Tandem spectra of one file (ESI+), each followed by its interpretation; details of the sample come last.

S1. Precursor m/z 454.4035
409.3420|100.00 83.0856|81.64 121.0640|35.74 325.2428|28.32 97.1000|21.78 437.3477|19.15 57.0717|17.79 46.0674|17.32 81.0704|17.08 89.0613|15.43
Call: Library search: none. No confident formula. Fragments with one fitting formula: 97.1000 C7H13+, 89.0613 C4H9O2+, 83.0856 C6H11+, 81.0704 C6H9+. tR 10.2 min.

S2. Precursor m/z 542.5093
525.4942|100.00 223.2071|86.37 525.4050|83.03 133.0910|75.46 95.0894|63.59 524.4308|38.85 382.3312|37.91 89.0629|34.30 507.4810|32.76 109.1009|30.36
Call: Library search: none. No confident formula. tR 10.2 min.

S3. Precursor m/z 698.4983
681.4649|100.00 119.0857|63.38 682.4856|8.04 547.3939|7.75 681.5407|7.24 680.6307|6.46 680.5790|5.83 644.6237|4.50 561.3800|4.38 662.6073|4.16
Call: Composition C40H69NNaO7+; not identified further. This ion alone may not settle the call. tR 10.2 min.

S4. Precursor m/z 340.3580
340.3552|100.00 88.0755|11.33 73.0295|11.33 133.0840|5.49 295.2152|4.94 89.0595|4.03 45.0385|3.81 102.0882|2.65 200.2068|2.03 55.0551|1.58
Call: Ion formula probably C22H46NO+. This spectrum alone may not be enough to confirm it. tR 10.3 min.

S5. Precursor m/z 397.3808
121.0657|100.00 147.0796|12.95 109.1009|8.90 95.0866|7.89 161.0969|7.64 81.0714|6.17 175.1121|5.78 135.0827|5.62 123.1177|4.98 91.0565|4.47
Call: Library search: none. Ranked ion formulas (unconfirmed): C24H49N2O2+, score 0.17. Fragments with one fitting formula: 95.0866 C7H11+, 81.0714 C6H9+. tR 10.3 min.

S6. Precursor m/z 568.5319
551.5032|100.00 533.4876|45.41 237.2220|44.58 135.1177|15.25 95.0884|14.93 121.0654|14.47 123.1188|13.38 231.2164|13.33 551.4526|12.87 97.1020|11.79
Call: Ion formula probably C35H70NO4+. Class: Fatty Acyls. tR 10.3 min.
Fragment ions: 551.5032 C35H67O4+ (loss of NH3); 237.2220 C16H29O+; 135.1177 C10H15+; 123.1188 C9H15+; 121.0654 C8H9O+; 97.1020 C7H13+
Possible structures for C35H66O4 [M+NH4]+ (probability): 3-[(Z)-icos-11-enoyl]oxypentadecanoic acid, CCCCCCCCC=CCCCCCCCCCC(=O)OC(CCCCCCCCCCCC)CC(=O)O, p=0.07; 3-[(Z)-nonadec-10-enoyl]oxyhexadecanoic acid, CCCCCCCCC=CCCCCCCCCC(=O)OC(CCCCCCCCCCCCC)CC(=O)O, p=0.07; 3-[(Z)-pentadec-10-enoyl]oxyicosanoic acid, CCCCC=CCCCCCCCCC(=O)OC(CCCCCCCCCCCCCCCCC)CC(=O)O, p=0.04; 3-[(Z)-octadec-9-enoyl]oxyheptadecanoic acid, CCCCCCCCC=CCCCCCCCC(=O)OC(CCCCCCCCCCCCCC)CC(=O)O, p=0.03; 5-[(Z)-icos-11-enoyl]oxypentadecanoic acid, CCCCCCCCC=CCCCCCCCCCC(=O)OC(CCCCCCCCCC)CCCC(=O)O, p=0.03; other, p=0.76

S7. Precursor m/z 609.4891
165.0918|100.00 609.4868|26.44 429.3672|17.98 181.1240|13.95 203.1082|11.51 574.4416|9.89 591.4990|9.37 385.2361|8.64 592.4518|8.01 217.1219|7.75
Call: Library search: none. Ranked ion formulas (unconfirmed): C32H69N2O6S+, score 0.11. tR 10.3 min.

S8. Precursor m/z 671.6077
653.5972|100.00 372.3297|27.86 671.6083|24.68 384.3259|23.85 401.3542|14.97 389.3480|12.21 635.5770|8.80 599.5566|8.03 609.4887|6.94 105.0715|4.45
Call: Ion formula probably C40H80NO6+. The selected precursor is its M+1 isotope peak. tR 10.3 min.

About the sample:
Source given for the study: unidentified soil organisms
MS platform: TripleTOF 5600
Material: soil
Method: positive mode, TripleTOF 5600
Data set: Nitrogen deposition soil samples
Tags: untargeted soil metabolomics
Repository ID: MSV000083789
